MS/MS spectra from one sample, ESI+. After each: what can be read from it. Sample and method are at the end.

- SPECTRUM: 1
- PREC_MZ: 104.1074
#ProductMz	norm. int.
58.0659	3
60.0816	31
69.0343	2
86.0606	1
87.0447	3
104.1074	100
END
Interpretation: Likely Choline, C[N+](C)(C)CCO (C5H14NO, [M]+). Class: Organonitrogen compounds. Confidence 0.82.
Fragment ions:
104.1074: precursor
60.0816: C3H10N+ protonated trimethylamine
58.0659: C3H8N+ dimethyliminium
Ranked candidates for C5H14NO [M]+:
Choline, C[N+](C)(C)CCO, p=0.82
none of these, p=0.18

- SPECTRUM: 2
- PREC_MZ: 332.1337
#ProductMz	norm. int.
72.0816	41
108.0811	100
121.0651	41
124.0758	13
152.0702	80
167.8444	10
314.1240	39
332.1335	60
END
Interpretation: Tentatively Pyridoxine + O-Hex, Cc1ncc(COC2OC(CO)C(O)C(O)C2O)c(CO)c1O or a related isomer (C14H21NO8, [M+H]+). Class: Pyridines and derivatives. Confidence 0.64.
Fragment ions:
332.1335: precursor
314.1240: C14H20NO7+
152.0702: C8H10NO2+
124.0758: C7H10NO+
121.0651: C8H9O+
108.0811: C7H10N+
72.0816: C4H10N+
Ranked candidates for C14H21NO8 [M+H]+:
Pyridoxine + O-Hex, Cc1ncc(COC2OC(CO)C(O)C(O)C2O)c(CO)c1O, p=0.23
Cc1ncc(COCC2OC(O)C(O)C(O)C2O)c(CO)c1O, p=0.06
Cc1ncc(COC2(CO)OC(CO)C(O)C2O)c(CO)c1O, p=0.04
none of these, p=0.67

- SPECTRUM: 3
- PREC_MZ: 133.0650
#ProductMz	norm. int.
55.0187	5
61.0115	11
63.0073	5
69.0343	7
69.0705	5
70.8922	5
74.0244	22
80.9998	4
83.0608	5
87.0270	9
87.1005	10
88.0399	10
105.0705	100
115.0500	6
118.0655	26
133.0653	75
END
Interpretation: C9H9O+; most likely C9H8O as [M+H]+. No structure assigned. Confidence 0.82.
Fragment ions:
133.0653: precursor
105.0705: C8H9+
69.0343: C4H5O+
55.0187: C3H3O+

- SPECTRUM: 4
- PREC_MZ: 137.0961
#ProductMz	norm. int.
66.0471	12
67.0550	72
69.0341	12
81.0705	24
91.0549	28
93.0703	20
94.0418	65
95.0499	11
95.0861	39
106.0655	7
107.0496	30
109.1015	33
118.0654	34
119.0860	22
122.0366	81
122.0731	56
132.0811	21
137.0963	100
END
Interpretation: C9H13O+; most likely C9H12O as [M+H]+. No structure assigned. Confidence 0.95.
Fragment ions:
137.0963: precursor
122.0731: C8H10O+•
119.0860: C9H11+
109.1015: C8H13+
107.0496: C7H7O+
95.0861: C7H11+
95.0499: C6H7O+
94.0418: C6H6O+•
93.0703: C7H9+
91.0549: C7H7+
81.0705: C6H9+
69.0341: C4H5O+
67.0550: C5H7+
Ranked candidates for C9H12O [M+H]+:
Mesitol, Cc1cc(C)c(O)c(C)c1, p=0.40
2,4,4-trimethylcyclohexa-2,5-dien-1-one, CC1=CC(C)(C)C=CC1=O, p=0.20
2,3,6-Trimethylphenol, Cc1ccc(C)c(O)c1C, p=0.06
3,4,5-trimethylphenol, Cc1cc(O)cc(C)c1C, p=0.05
2,3,5-trimethylphenol, Cc1cc(C)c(C)c(O)c1, p=0.04
none of these, p=0.25

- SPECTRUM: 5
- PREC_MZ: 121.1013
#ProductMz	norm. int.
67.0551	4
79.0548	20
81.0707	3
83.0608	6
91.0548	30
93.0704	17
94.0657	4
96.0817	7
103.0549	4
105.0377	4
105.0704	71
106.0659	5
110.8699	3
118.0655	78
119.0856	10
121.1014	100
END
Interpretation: Composition C9H13+; not identified further. Confidence 0.92.
Fragment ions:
121.1014: precursor
105.0704: C8H9+
93.0704: C7H9+
91.0548: C7H7+
81.0707: C6H9+
79.0548: C6H7+
67.0551: C5H7+

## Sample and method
Mass spectrometer: Q Exactive Orbitrap
